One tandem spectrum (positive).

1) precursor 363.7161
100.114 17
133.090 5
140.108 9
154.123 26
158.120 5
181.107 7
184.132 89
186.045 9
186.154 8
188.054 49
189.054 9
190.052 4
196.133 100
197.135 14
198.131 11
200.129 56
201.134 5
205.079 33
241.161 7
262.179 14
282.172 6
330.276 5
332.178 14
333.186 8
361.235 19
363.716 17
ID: Low-mass fragments fit 154.123 C9H16NO+, 140.108 C8H14NO+. Formula: undetermined. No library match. tR 359 s.

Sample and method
Species: Cyanobacteria
Instrument: maXis
Project: Cyanobacteria Plate 32 33 34
Keywords: cyanobacterial extracts
